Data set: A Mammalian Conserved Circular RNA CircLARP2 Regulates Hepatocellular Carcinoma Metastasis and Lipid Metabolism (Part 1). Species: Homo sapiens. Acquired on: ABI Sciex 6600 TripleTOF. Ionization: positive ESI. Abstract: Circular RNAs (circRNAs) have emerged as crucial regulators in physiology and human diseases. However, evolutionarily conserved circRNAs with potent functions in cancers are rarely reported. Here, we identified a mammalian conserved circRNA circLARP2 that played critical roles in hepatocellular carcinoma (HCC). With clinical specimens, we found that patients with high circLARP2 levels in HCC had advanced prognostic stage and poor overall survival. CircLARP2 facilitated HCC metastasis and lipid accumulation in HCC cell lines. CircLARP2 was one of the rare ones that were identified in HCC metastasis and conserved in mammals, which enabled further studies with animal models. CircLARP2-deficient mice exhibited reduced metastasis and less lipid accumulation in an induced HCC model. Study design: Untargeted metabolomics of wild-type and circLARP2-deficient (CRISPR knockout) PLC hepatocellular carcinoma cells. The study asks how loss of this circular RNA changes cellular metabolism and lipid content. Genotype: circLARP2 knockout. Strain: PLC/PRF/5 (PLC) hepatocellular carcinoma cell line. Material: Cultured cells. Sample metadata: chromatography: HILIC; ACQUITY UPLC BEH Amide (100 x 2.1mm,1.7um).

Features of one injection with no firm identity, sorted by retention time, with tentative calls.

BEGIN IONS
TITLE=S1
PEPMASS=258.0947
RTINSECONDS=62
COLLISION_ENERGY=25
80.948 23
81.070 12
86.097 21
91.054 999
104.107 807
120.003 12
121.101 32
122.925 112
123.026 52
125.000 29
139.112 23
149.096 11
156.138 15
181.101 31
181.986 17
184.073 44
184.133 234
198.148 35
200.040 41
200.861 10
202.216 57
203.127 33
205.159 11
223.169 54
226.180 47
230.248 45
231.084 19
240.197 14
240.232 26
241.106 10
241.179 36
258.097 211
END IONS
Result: Low-mass fragments fit 104.107 C5H14NO+, 91.054 C7H7+. Possible markers: 104.107 (choline), 91.054 (benzyl or tropylium). Formula candidates: C15H16NOS+ 0.37. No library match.

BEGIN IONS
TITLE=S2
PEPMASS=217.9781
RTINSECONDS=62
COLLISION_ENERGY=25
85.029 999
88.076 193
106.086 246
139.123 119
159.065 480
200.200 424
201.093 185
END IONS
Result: No formula scored well. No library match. The spectrum may be mixed.

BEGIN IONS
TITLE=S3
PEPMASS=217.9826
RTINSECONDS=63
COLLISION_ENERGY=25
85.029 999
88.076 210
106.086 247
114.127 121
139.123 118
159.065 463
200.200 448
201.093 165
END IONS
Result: No formula scored well. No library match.

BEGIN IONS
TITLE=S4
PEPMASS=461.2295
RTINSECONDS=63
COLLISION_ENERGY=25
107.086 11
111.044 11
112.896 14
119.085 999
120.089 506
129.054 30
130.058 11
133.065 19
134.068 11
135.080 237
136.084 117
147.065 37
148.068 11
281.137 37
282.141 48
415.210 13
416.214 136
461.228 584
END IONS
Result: Low-mass fragments fit 135.080 C9H11O+, 119.085 C9H11+. No formula scored well. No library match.

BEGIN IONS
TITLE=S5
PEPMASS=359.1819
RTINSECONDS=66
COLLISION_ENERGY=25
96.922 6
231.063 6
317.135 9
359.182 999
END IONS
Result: Likely formula C19H28O5 ([M+Na]+, ion C19H28NaO5+). (p = 0.73).
Candidates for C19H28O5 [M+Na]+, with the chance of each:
  CCCOC(=O)c1ccccc1C(=O)OCCCCCCCCO (in silico) 14%
  CCCOC(=O)c1ccccc1C(=O)OCCCCC(O)CCC (in silico) 4%
  CCCCC(O)CCCOC(=O)c1ccccc1C(=O)OCCC (in silico) 3%
  something else 79%
Peaks:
  m/z 231.063 C11H12NaO4+
  m/z 317.135 C16H22NaO5+
  m/z 359.182 C19H28NaO5+ (precursor)

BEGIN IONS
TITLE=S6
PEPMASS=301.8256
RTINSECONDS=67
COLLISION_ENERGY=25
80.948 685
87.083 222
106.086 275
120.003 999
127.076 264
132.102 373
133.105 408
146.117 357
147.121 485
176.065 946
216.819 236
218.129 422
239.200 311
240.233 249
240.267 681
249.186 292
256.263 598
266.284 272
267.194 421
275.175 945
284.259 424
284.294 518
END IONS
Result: No formula scored well. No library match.

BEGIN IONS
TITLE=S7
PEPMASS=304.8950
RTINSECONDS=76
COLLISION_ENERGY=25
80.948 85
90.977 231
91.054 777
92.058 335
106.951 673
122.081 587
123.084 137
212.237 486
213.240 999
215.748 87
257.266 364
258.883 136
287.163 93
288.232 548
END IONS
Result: Low-mass fragments fit 91.054 C7H7+. Possible markers: 91.054 (benzyl or tropylium). No formula scored well. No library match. The spectrum may be mixed.

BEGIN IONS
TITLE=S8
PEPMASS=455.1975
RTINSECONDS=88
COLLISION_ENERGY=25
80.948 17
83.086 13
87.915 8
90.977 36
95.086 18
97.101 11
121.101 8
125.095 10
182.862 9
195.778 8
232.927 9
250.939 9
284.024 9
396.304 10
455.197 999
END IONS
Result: Low-mass fragments fit 121.101 C9H13+, 97.101 C7H13+, 95.086 C7H11+, 83.086 C6H11+. No formula scored well. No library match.

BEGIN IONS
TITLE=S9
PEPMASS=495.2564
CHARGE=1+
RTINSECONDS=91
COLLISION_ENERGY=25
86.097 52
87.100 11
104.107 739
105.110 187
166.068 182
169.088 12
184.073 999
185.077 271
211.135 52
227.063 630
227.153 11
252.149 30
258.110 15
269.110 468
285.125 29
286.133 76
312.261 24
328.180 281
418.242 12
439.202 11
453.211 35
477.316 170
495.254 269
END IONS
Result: Low-mass fragments fit 104.107 C5H14NO+, 86.097 C5H12N+. Possible markers: 104.107 (choline). No formula scored well. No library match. The spectrum may be mixed.

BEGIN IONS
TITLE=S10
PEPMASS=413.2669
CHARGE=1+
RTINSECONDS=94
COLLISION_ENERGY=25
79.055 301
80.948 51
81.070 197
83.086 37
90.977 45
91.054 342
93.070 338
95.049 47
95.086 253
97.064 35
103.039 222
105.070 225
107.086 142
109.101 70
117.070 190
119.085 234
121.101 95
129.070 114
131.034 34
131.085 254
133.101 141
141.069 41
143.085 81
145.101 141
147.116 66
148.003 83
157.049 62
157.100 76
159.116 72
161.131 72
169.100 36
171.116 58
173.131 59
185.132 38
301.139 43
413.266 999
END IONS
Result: Formula candidates: C26H37O4+ 0.64. Assuming C26H37O4+: fragments: 185.132 C14H17+, 169.100 C13H13+, 145.101 C11H13+, 143.085 C11H11+, 141.069 C11H9+, 133.101 C10H13+, 131.085 C10H11+, 131.034 C5H7O4+, 129.070 C10H9+, 121.101 C9H13+, 119.085 C9H11+, 117.070 C9H9+, 109.101 C8H13+, 107.086 C8H11+, 105.070 C8H9+, 103.039 C4H7O3+, 97.064 C6H9O+, 95.086 C7H11+, 95.049 C6H7O+, 93.070 C7H9+, 91.054 C7H7+, 83.086 C6H11+, 81.070 C6H9+, 79.055 C6H7+. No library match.

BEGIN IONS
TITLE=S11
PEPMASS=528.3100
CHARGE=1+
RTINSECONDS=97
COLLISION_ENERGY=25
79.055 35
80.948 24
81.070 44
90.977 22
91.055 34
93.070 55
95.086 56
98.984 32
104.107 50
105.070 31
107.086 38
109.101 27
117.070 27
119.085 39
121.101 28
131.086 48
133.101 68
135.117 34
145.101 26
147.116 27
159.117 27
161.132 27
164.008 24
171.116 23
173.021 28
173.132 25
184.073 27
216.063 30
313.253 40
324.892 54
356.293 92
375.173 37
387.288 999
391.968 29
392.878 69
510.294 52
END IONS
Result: Formula candidates: C34H42NO4+ 0.67. Assuming C34H42NO4+: fragments: 313.253 C22H33O+, 133.101 C10H13+, 131.086 C10H11+, 104.107 C5H14NO+, 95.086 C7H11+, 93.070 C7H9+, 81.070 C6H9+. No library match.

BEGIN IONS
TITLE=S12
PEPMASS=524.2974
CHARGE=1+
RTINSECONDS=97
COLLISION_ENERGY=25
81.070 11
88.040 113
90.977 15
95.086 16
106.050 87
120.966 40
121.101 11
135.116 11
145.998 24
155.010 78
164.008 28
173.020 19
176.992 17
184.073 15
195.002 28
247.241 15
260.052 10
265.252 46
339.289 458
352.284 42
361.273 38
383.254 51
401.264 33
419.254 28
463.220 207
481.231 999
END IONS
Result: Ion formula C24H47NO9P+; adduct and structure open. Much of the strong signal is not assigned to this ion. The spectrum may be mixed.

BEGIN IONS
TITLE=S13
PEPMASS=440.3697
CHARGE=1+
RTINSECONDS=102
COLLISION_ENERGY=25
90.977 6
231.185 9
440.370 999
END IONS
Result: Ion formula C24H51NNaO4+; adduct and structure open. This ion alone may not settle the call.

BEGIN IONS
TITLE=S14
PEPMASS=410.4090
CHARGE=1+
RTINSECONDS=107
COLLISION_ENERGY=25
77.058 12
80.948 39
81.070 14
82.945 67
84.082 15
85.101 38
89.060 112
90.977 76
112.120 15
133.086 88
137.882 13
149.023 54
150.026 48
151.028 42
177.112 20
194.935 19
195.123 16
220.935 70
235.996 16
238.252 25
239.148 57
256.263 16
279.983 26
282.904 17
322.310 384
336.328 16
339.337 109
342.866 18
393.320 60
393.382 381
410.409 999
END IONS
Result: Probably FA 18:1 amide of spermidine, C25H51N3O, as [M+H]+.

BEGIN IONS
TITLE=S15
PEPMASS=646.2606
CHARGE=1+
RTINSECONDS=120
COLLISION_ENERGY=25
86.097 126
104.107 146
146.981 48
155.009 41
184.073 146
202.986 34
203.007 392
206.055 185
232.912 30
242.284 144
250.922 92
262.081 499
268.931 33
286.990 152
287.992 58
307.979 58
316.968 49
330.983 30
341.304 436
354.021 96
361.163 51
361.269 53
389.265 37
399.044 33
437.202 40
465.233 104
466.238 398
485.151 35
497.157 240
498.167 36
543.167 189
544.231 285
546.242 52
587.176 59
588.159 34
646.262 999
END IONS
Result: Low-mass fragments fit 104.107 C5H14NO+, 86.097 C5H12N+. Possible markers: 104.107 (choline). No formula scored well. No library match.

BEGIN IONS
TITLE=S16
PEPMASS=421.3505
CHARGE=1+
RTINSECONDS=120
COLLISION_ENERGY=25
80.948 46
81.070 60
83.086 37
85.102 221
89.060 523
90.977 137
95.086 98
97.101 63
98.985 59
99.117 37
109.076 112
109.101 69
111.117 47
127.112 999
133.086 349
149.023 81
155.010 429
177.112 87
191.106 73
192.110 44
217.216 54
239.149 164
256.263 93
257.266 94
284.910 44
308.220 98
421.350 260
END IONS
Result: Low-mass fragments fit 133.086 C6H13O3+, 127.112 C8H15O+, 109.101 C8H13+, 109.076 C6H9N2+, 97.101 C7H13+, 95.086 C7H11+, 89.060 C4H9O2+, 85.102 C6H13+, 81.070 C6H9+. Possible markers: 133.086 (polyethylene glycol unit), 89.060 (polyethylene glycol unit). No formula scored well. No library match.
